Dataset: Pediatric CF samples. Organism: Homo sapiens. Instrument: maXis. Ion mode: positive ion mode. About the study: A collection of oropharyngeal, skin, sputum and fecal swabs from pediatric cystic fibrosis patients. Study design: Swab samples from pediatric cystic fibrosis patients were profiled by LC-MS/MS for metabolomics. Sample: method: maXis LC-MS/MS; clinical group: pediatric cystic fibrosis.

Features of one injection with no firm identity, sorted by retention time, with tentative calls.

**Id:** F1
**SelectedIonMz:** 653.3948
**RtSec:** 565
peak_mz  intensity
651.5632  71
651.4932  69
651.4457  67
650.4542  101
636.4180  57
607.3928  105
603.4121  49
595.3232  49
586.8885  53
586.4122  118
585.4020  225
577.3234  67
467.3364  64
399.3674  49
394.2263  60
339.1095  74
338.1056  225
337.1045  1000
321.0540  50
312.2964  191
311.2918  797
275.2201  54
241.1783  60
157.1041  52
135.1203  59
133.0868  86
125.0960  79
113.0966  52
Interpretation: Small ions: 125.0960 C8H13O+, 113.0966 C7H13O+.

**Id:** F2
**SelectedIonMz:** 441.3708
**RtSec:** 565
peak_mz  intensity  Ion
441.3712  1000  C30H49O2+ precursor
423.3597  47  C30H47O+ (loss of H2O)
405.3449  31
303.2312  35  C20H31O2+
287.2360  175  C20H31O+
285.2204  37  C20H29O+
235.1691  109  C15H23O2+
234.1899  35
233.1898  68  C16H25O+
229.1937  38  C17H25+
203.1784  41  C15H23+
191.1749  47
189.1627  95  C14H21+
187.1457  35
177.1649  41
175.1484  51  C13H19+
173.1336  60
163.1089  30
149.0959  119  C10H13O+
147.1179  34
137.1320  82  C10H17+
135.1166  100  C10H15+
133.1028  86
123.1176  81
121.1013  77  C9H13+
119.0852  35  C9H11+
107.0854  36  C8H11+
95.0856  29  C7H11+
Interpretation: [M+H]+ of C30H48O2; best candidate, uncertain: 11-oxo-alpha-amyrin, CC1CCC2(C)CCC3(C)C(=CC(=O)C4C5(C)CCC(O)C(C)(C)C5CCC43C)C2C1C. Confidence 0.70.
Candidates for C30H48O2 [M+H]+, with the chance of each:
70% 11-oxo-alpha-amyrin, CC1CCC2(C)CCC3(C)C(=CC(=O)C4C5(C)CCC(O)C(C)(C)C5CCC43C)C2C1C
16% 11-oxo-beta-amyrin, CC1(C)CCC2(C)CCC3(C)C(=CC(=O)C4C5(C)CCC(O)C(C)(C)C5CCC43C)C2C1
14% none of these

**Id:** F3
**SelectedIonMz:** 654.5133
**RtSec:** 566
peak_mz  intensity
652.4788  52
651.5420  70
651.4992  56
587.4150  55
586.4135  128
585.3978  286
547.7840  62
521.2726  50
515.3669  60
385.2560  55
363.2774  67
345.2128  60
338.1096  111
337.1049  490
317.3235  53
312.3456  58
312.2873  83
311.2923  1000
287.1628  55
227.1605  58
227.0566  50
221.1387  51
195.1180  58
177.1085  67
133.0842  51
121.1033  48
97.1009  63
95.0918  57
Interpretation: Likely formula C34H68O10 ([M+NH4]+, ion C34H72NO10+).

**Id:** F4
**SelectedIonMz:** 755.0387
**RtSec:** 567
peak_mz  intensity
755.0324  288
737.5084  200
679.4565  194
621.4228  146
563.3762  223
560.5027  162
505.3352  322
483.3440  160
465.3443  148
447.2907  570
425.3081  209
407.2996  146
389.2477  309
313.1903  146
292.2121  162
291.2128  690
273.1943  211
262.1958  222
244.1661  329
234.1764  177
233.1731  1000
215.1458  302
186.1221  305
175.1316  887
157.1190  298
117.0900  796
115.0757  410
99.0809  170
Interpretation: Small ions: 115.0757 C6H11O2+, 99.0809 C6H11O+.

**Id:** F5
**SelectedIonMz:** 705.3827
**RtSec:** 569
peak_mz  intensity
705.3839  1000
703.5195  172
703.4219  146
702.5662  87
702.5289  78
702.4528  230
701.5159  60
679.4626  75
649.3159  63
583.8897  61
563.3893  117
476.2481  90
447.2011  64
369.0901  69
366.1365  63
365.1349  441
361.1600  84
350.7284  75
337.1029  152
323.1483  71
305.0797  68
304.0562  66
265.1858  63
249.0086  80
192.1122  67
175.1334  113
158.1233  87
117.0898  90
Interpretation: Best ion formula, uncertain: C36H58NaO12+. A better scan would help confirm this.

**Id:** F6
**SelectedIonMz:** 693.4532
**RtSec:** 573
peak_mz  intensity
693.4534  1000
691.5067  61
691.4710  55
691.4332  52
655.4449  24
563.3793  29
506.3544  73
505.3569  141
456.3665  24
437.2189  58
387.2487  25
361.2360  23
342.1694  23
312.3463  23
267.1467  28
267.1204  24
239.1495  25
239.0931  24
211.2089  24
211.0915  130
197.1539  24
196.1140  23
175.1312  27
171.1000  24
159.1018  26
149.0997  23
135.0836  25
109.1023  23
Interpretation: Ion formula C37H66NaO10+; adduct and structure open. A better scan would help confirm this.

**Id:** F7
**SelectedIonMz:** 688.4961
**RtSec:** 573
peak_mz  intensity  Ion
686.4997  61
685.4697  104
685.4253  93
654.4562  97  C36H64NO9+ (loss of CH6O)
653.4664  189
484.3713  169
483.3648  358  C28H51O6+
438.2137  80
416.2254  177  C20H34NO8+
415.2324  342  C21H35O8+
398.2315  112
397.2192  406
359.2463  66
313.0304  59
295.0071  137
276.9959  72
248.9989  62
245.1358  157
235.1359  55
228.1311  100
227.1277  1000  C12H19O4+
223.0210  96
190.1123  119
189.1111  213  C9H17O4+
153.0871  69
125.1056  125
115.0744  77  C6H11O2+
81.0710  103
Interpretation: Best ion formula, uncertain: C37H70NO10+.

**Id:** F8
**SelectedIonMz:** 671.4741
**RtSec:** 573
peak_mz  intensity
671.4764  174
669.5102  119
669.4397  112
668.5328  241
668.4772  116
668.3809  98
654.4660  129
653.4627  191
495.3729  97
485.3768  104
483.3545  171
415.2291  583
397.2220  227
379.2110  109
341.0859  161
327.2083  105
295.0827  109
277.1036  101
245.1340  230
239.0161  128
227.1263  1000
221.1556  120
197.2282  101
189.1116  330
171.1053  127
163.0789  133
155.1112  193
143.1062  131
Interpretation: Best ion formula, uncertain: C37H67O10+. A better scan would help confirm this.

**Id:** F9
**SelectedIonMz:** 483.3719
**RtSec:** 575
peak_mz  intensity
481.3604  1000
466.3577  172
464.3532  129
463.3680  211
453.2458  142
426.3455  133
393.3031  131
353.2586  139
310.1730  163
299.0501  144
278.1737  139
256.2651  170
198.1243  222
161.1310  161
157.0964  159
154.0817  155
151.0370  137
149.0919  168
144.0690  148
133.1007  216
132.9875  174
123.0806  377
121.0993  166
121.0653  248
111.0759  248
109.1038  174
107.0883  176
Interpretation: Small ions: 149.0919 C5H13N2O3+, 133.1007 C10H13+, 123.0806 C8H11O+, 121.0653 C8H9O+.

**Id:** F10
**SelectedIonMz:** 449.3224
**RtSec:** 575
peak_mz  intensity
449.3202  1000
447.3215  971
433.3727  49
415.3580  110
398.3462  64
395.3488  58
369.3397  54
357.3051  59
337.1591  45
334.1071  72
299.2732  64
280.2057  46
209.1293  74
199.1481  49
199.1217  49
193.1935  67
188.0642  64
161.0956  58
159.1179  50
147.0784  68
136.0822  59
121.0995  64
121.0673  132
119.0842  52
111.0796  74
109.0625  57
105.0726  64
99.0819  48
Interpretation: Best ion formula, uncertain: C25H46NaO5+. Another ion of the same compound would help confirm this.

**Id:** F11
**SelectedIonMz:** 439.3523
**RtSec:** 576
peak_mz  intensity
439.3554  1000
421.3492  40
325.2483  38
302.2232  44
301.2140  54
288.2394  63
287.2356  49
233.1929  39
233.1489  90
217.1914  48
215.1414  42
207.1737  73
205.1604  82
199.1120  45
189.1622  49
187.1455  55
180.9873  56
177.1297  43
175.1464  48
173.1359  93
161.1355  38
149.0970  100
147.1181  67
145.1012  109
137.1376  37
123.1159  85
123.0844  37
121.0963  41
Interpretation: Small ions: 145.1012 C11H13+, 123.1159 C9H15+, 121.0963 C4H13N2O2+.

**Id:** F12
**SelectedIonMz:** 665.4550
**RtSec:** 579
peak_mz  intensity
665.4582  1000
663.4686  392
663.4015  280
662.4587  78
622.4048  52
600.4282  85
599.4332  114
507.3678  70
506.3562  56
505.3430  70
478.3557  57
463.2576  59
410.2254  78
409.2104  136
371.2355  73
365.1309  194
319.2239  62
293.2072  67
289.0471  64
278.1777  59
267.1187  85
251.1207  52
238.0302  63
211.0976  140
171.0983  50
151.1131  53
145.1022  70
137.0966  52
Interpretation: Unknown.

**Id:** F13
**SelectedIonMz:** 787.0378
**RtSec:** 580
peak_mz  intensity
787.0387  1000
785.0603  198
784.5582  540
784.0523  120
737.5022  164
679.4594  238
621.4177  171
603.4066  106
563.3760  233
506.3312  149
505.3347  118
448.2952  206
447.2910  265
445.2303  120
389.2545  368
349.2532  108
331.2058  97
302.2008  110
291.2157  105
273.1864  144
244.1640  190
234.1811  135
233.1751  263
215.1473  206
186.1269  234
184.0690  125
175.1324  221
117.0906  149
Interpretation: Small ions: 117.0906 C6H13O2+.

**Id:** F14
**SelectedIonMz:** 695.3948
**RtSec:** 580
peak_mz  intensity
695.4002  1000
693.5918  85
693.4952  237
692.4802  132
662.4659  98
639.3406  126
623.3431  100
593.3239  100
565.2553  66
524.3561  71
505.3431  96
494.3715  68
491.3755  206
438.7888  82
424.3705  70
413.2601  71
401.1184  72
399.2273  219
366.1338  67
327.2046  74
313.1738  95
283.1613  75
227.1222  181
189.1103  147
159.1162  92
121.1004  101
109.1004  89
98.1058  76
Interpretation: Small ions: 159.1162 C12H15+, 121.1004 C9H13+, 109.1004 C8H13+.

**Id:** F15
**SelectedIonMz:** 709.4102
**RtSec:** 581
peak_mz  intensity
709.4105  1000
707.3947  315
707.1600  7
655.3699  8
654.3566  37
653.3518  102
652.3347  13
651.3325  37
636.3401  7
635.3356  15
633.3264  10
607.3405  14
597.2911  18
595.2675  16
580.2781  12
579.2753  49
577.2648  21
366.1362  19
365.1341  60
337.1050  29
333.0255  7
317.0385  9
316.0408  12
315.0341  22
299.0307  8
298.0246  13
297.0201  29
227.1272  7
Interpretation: Ranked ion formulas (unconfirmed): C36H62NaO12+, score 0.11.
